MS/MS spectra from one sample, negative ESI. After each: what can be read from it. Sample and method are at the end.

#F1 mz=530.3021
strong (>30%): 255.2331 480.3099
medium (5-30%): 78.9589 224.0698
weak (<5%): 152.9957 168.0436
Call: Probably LPC 16:0, C24H50NO7P, as [M+Cl]-. (p = 0.85). Collision energy 27.5.
Annotated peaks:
  255.2331 C16H31O2-

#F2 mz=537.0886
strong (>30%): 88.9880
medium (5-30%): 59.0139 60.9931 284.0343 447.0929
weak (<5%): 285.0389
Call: Ion formula probably C23H21O15-. (p = 0.51). Collision energy 27.5.
Annotated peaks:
  447.0929 C21H19O11-
  88.9880 C2HO4-
  60.9931 CHO3-
  59.0139 C2H3O2-

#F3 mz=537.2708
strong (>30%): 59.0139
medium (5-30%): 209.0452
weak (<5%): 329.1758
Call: Ion formula probably C28H41O10-. (p = 0.73). Collision energy 27.5.
Annotated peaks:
  209.0452 C10H9O5-
  59.0139 C2H3O2-

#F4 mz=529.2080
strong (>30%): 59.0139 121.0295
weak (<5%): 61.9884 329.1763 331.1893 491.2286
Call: C28H33O10-; most likely C28H34O10 as [M-H]-. No structure assigned. (p = 0.87). Collision energy 27.5.
Annotated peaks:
  121.0295 C7H5O2-
  59.0139 C2H3O2-

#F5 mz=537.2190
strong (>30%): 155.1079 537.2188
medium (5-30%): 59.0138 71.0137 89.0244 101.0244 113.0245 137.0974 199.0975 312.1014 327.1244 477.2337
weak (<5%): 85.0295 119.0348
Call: C23H37O14-; most likely C23H38O14 as [M-H]-. No structure assigned. (p = 0.84). Collision energy 27.5.
Annotated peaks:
  537.2188 C23H37O14- precursor
  199.0975 C10H15O4-
  155.1079 C9H15O2-
  137.0974 C9H13O-
  119.0348 C4H7O4-
  113.0245 C5H5O3-
  101.0244 C4H5O3-
  89.0244 C3H5O3-
  85.0295 C4H5O2-
  71.0137 C3H3O2-
  59.0138 C2H3O2-

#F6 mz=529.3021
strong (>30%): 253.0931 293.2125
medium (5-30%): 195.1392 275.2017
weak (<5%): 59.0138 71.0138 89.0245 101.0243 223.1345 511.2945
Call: Tentatively the lipid MGMG 18:3;O (C27H46O10, [M-H]-). (p = 0.59). Collision energy 27.5.
Annotated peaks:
  293.2125 C18H29O3-
  275.2017 C18H27O2-
  253.0931 C9H17O8-
  223.1345 C13H19O3-
  195.1392 C12H19O2-
  59.0138 C2H3O2-

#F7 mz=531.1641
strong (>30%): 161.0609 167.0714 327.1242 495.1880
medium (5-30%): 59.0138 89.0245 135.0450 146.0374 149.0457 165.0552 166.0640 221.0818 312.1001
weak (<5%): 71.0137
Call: Ion formula probably C24H32ClO11-. (p = 0.66). Collision energy 27.5.
Annotated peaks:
  495.1880 C24H31O11-
  221.0818 C12H13O4-
  167.0714 C9H11O3-
  166.0640 C9H10O3-•
  165.0552 C9H9O3-
  161.0609 C10H9O2-
  149.0457 C5H9O5-
  146.0374 C9H6O2-•
  135.0450 C8H7O2-
  89.0245 C3H5O3-
  71.0137 C3H3O2-
  59.0138 C2H3O2-

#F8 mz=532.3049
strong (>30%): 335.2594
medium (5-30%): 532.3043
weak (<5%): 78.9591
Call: C26H47NO8P-; most likely C26H48NO8P as [M-H]-. No structure assigned. Likely class: Glycerophospholipids. (p = 0.86). Collision energy 27.5.
Annotated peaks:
  532.3043 C26H47NO8P- precursor
  335.2594 C21H35O3-
Ranked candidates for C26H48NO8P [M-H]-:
  CCCCCc1cc(C)c(CCCCCCCCCCC(=O)OC(CO)COP(=O)(O)OCCN)o1 (in silico) (0.10)
  CCCCCc1cc(C)c(CCCCCCCCCCC(=O)OCC(O)COP(=O)(O)OCCN)o1 (in silico) (0.03)
  other (0.87)

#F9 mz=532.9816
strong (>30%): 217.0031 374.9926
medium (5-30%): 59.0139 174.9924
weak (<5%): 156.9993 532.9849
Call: Low-mass fragments fit 59.0139 C2H3O2-. Ranked ion formulas (unconfirmed): C17H13N2O14S2- (88% of fragment height). Collision energy 27.5.

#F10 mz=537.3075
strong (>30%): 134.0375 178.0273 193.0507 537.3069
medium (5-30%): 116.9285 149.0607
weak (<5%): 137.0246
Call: Ion formula probably C29H45O9-. (p = 0.58). Collision energy 27.5.
Annotated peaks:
  537.3069 C29H45O9- precursor
  193.0507 C10H9O4-
  178.0273 C9H6O4-•
  149.0607 C9H9O2-
  134.0375 C8H6O2-•

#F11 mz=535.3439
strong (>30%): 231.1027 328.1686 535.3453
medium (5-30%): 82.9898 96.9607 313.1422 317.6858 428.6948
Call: Ranked ion formulas (unconfirmed): C34H47O5- (53% of fragment height). Collision energy 27.5.

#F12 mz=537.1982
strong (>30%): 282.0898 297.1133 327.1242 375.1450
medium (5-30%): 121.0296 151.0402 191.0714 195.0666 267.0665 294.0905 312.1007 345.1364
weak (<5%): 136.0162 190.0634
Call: Tentatively COc1cc(C2OCC(C(O)c3ccc(OC4OC(CO)C(O)C(O)C4O)c(OC)c3)C2CO)ccc1O or a related isomer (C26H34O12, [M-H]-). (p = 0.52). Collision energy 27.5.
Annotated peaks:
  375.1450 C20H23O7-
  327.1242 C19H19O5-
  312.1007 C18H16O5-•
  297.1133 C18H17O4-
  282.0898 C17H14O4-•
  267.0665 C16H11O4-
  195.0666 C10H11O4-
  191.0714 C11H11O3-
  151.0402 C8H7O3-
  121.0296 C7H5O2-
Ranked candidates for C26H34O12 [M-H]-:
  COc1cc(C(O)C2COC(c3ccc(OC4OC(CO)C(O)C(O)C4O)c(OC)c3)C2CO)ccc1O (0.30)
  COc1cc(C2OCC(C(O)c3ccc(OC4OC(CO)C(O)C(O)C4O)c(OC)c3)C2CO)ccc1O (0.15)
  olivil 4-O-glucopyranoside, COc1cc(CC2(O)COC(c3ccc(OC4OC(CO)C(O)C(O)C4O)c(OC)c3)C2CO)ccc1O (0.03)
  other (0.52)

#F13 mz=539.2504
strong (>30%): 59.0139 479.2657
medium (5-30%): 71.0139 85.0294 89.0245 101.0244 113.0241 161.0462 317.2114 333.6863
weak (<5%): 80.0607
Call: Ion formula probably C27H39O11-. (p = 0.73). Collision energy 27.5.
Annotated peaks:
  161.0462 C6H9O5-
  113.0241 C5H5O3-
  101.0244 C4H5O3-
  89.0245 C3H5O3-
  85.0294 C4H5O2-
  71.0139 C3H3O2-
  59.0139 C2H3O2-
Ranked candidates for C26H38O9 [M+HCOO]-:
  CC12CCC3OC(=O)C=C3C1CCC13CC(CCC12)C(O)(COC1OC(CO)C(O)C(O)C1O)C3 (0.14)
  other (0.86)

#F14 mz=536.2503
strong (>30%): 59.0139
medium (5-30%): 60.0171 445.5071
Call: Ion formula probably C27H38NO10-. (p = 0.51). Collision energy 27.5.
Annotated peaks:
  59.0139 C2H3O2-

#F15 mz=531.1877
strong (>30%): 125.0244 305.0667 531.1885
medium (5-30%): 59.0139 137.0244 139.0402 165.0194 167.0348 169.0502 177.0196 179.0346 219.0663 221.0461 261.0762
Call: C27H31O11-; most likely C27H32O11 as [M-H]-. No structure assigned. (p = 0.84). Collision energy 27.5.
Annotated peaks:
  531.1885 C27H31O11- precursor
  305.0667 C15H13O7-
  261.0762 C14H13O5-
  221.0461 C11H9O5-
  219.0663 C12H11O4-
  179.0346 C9H7O4-
  177.0196 C9H5O4-
  169.0502 C8H9O4-
  167.0348 C8H7O4-
  165.0194 C8H5O4-
  139.0402 C7H7O3-
  137.0244 C7H5O3-
  125.0244 C6H5O3-
  59.0139 C2H3O2-

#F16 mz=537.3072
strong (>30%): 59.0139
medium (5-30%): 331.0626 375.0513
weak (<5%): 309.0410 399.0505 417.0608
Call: Ion formula probably C29H45O9-. (p = 0.68). Collision energy 27.5.
Annotated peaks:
  59.0139 C2H3O2-

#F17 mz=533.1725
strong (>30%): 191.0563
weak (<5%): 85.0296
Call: Ion formula probably C19H33O17-. (p = 0.82). Collision energy 27.5.
Annotated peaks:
  191.0563 C7H11O6-

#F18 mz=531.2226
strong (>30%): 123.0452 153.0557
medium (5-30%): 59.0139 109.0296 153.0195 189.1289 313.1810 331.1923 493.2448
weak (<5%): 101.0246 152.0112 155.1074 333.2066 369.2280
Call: Low-mass fragments fit 153.0557 C8H9O3-, 123.0452 C7H7O2-, 109.0296 C6H5O2-, 59.0139 C2H3O2-. Ranked ion formulas (unconfirmed): C28H35O10- (85% of fragment height). Collision energy 27.5.

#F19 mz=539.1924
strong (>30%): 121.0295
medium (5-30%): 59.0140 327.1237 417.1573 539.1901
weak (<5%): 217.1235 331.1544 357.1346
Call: C29H31O10-; most likely C29H32O10 as [M-H]-. No structure assigned. (p = 0.86). Collision energy 27.5.
Annotated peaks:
  539.1901 C29H31O10- precursor
  331.1544 C19H23O5-
  327.1237 C19H19O5-
  121.0295 C7H5O2-
  59.0140 C2H3O2-

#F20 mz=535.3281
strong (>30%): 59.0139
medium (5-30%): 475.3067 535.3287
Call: C30H47O8-; most likely C30H48O8 as [M-H]-. No structure assigned. (p = 0.82). Collision energy 27.5.
Annotated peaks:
  535.3287 C30H47O8- precursor
  475.3067 C28H43O6-
  59.0139 C2H3O2-

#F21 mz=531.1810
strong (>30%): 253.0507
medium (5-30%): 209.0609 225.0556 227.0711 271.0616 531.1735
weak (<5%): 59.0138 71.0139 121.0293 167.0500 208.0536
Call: Ranked ion formulas (unconfirmed): C34H27O6- (91% of fragment height); C26H31N2O8S- (100% of fragment height). If right, neutral C34H28O6, [M-H]-. Assuming C34H27O6-: fragments: 271.0616 C15H11O5-, 253.0507 C15H9O4-, 227.0711 C14H11O3-, 225.0556 C14H9O3-, 209.0609 C14H9O2-. Collision energy 27.5.

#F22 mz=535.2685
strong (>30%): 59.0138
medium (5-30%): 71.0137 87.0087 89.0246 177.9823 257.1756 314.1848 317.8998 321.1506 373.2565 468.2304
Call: Low-mass fragments fit 89.0246 C3H5O3-, 87.0087 C3H3O3-, 71.0137 C3H3O2-, 59.0138 C2H3O2-. Often a marker: 89.0246 (lactate); isomers are possible. Collision energy 27.5.

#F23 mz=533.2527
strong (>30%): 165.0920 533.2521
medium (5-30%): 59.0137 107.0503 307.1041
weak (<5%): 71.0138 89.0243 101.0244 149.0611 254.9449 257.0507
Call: Low-mass fragments fit 107.0503 C7H7O-, 89.0243 C3H5O3-, 59.0137 C2H3O2-. Collision energy 27.5.

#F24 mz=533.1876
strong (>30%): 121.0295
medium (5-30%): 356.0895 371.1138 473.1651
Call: Ion formula probably C23H33O14-. (p = 0.73). Collision energy 27.5.
Annotated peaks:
  371.1138 C20H19O7-
  121.0295 C7H5O2-

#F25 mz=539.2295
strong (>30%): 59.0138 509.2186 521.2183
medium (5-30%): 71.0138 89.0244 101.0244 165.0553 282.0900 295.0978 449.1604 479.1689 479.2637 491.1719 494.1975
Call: Tentatively COc1cc(CC(CO)C(CO)Cc2cc(OC)c3c(c2)C(CO)C(c2ccc(O)c(OC)c2)O3)ccc1O or a related isomer (C30H36O9, [M-H]-). (p = 0.51). Collision energy 27.5.
Annotated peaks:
  521.2183 C30H33O8-
  509.2186 C29H33O8-
  491.1719 C28H27O8-
  449.1604 C26H25O7-
  295.0978 C18H15O4-
  282.0900 C17H14O4-•
  165.0553 C9H9O3-
  101.0244 C4H5O3-
  89.0244 C3H5O3-
  71.0138 C3H3O2-
  59.0138 C2H3O2-
Ranked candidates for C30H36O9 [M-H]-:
  COc1cc(CC(CO)C(CO)Cc2cc(OC)c3c(c2)C(CO)C(c2ccc(O)c(OC)c2)O3)ccc1O (0.35)
  other (0.65)

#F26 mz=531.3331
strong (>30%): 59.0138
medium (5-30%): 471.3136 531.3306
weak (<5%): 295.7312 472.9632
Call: C31H47O7-; most likely C31H48O7 as [M-H]-. No structure assigned. (p = 0.72). Collision energy 27.5.
Annotated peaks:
  531.3306 C31H47O7- precursor
  59.0138 C2H3O2-

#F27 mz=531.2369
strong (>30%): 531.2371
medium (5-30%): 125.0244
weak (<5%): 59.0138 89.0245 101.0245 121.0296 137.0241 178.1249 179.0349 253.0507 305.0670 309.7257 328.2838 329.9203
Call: Low-mass fragments fit 137.0241 C7H5O3-, 125.0244 C6H5O3-, 101.0245 C4H5O3-, 89.0245 C3H5O3-, 59.0138 C2H3O2-. Often a marker: 137.0241 (hydroxybenzoate), 89.0245 (lactate); isomers are possible. Collision energy 27.5.

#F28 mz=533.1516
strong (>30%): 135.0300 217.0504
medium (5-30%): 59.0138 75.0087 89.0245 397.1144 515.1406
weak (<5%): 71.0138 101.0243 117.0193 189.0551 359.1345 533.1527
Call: Ion formula probably C22H29O15-. (p = 0.81). Collision energy 27.5.
Annotated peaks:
  533.1527 C22H29O15- precursor
  515.1406 C22H27O14-
  397.1144 C18H21O10-
  359.1345 C16H23O9-
  217.0504 C12H9O4-
  135.0300 C4H7O5-
  89.0245 C3H5O3-
  75.0087 C2H3O3-
  71.0138 C3H3O2-
  59.0138 C2H3O2-

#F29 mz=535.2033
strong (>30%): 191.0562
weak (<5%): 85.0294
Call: Ion formula probably C23H35O14-. (p = 0.77). Collision energy 27.5.
Annotated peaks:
  191.0562 C7H11O6-

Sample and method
Organism listed for the study: Taxus wallichiana var. chinensis
MS platform: Q Exactive
Project: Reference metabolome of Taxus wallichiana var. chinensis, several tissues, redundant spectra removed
